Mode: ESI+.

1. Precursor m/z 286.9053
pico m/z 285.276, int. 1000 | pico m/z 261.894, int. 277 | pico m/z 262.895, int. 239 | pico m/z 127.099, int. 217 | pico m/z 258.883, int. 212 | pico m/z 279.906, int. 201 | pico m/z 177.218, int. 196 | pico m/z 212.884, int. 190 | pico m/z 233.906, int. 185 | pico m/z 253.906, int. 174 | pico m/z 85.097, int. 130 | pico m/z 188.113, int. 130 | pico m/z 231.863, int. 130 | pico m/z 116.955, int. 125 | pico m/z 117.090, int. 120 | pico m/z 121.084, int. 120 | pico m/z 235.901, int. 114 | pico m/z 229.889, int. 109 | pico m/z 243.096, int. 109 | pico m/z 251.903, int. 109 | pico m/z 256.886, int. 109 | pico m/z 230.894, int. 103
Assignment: Likely inorganic or metal-containing ion. Eluted at 664 s.

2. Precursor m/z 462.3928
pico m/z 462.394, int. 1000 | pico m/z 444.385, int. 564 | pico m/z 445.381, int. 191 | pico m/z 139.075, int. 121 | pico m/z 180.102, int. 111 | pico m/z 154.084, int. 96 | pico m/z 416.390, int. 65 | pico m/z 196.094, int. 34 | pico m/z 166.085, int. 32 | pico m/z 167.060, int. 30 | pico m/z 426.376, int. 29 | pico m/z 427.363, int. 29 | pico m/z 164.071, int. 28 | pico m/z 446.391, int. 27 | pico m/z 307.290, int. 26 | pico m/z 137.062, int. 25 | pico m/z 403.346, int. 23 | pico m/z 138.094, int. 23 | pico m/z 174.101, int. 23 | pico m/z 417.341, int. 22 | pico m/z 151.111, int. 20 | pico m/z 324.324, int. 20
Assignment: Tentative composition C29H52NO3+. A better scan would help confirm this. Eluted at 685 s.

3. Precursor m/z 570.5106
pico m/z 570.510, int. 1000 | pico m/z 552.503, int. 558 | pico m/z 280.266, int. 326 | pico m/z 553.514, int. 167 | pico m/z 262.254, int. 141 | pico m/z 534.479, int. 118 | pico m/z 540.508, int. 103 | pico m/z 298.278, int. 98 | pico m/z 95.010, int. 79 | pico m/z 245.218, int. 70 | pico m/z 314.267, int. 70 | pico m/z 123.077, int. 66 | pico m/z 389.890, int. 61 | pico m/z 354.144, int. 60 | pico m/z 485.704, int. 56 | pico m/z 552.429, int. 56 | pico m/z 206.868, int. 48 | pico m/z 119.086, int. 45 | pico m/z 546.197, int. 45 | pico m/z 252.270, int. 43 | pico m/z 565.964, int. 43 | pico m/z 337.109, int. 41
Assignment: Composition C34H68NO5+; not identified further. A better scan would help confirm this. Eluted at 736 s.

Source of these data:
Organism: Citrus sinensis
Mass spectrometer: maXis 4G
Preparation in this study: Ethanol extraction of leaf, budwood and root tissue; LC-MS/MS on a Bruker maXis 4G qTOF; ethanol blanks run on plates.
Run details: extract: ethanol; health: Non-Survivor; material: Budwood; disease rating: 1; setting: orchard grove; genotype: rootstock 897 (Cleo x Flying Dragon Trifoliate); strain: Ruby Red scion
Study: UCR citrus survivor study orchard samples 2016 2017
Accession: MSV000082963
